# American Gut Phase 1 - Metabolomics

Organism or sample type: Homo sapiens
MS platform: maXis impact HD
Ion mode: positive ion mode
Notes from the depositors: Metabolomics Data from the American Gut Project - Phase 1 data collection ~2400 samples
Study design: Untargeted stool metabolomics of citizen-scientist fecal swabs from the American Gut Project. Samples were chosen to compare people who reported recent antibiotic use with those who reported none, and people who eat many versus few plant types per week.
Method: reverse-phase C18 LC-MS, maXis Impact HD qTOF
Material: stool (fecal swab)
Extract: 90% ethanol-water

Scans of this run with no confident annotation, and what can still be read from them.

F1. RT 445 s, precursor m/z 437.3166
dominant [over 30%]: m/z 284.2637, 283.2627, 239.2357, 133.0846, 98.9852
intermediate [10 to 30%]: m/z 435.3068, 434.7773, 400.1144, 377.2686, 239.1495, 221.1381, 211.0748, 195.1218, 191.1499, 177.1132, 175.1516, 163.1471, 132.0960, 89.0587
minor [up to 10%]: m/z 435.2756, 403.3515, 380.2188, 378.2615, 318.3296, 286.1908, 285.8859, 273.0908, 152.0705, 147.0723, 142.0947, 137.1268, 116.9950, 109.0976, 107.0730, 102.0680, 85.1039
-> Tentative composition C28H41N2O2+.

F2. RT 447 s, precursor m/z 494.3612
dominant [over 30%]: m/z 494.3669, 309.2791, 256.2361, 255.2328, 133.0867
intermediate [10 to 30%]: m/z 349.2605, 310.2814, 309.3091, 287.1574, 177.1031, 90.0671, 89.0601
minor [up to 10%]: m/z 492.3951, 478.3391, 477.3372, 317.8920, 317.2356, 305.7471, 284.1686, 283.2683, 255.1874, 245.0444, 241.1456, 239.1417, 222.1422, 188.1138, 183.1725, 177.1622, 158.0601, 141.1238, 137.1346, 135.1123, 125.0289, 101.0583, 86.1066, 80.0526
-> The ion is C25H53NO6P+. A better scan would help confirm this.
Peak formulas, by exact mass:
  m/z 158.0601 C10H8NO+
  m/z 239.1417 C10H24O4P+
  m/z 255.2328 C16H31O2+
  m/z 309.2791 C20H37O2+
  m/z 494.3669 C25H53NO6P+ (precursor)

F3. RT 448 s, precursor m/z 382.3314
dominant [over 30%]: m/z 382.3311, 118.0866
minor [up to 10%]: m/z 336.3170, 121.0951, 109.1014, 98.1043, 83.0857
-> Ion C23H44NO3+, likely [M+H]+ of C23H43NO3; structure open. Class: Carboxylic acids and derivatives.
Peak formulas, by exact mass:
  m/z 83.0857 C6H11+
  m/z 109.1014 C8H13+
  m/z 118.0866 C5H12NO2+
  m/z 382.3311 C23H44NO3+ (precursor)

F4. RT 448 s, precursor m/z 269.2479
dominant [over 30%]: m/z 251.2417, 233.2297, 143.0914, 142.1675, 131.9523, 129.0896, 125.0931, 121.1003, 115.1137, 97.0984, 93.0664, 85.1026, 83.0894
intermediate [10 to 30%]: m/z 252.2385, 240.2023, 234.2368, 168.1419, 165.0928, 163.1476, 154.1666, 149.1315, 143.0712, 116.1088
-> Tentative composition C17H33O2+. Some main peaks are unassigned, so the spectrum may be mixed.

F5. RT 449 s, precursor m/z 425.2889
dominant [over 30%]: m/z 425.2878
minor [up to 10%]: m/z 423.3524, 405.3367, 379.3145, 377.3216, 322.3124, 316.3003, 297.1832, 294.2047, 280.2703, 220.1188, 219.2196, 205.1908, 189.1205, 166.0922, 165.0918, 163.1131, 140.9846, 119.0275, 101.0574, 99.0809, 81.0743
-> Tentative composition C22H42NaO6+. A better scan would help confirm this.

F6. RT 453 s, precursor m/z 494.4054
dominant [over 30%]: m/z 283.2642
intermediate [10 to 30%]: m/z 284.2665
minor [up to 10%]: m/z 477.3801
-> The ion is C26H56NO7+. Some main peaks are unassigned, so the spectrum may be mixed.

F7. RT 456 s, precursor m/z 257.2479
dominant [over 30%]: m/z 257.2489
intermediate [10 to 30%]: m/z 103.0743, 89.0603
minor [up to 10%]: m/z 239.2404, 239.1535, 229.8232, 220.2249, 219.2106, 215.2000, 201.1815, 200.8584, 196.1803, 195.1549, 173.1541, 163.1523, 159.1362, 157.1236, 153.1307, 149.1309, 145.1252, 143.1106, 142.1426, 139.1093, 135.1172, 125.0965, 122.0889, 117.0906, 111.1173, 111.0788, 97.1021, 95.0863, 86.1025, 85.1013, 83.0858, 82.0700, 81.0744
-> The ion is C16H33O2+.

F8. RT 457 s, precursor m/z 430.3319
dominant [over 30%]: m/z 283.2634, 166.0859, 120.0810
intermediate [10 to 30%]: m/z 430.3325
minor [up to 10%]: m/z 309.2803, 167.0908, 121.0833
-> A weak lead: FA 18:1 amide of phenylalanine, C27H43NO3, [M+H]+.
Peak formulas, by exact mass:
  m/z 120.0810 C8H10N+
  m/z 166.0859 C9H12NO2+
  m/z 283.2634 C18H35O2+
  m/z 309.2803 C20H37O2+
  m/z 430.3325 C27H44NO3+ (precursor)
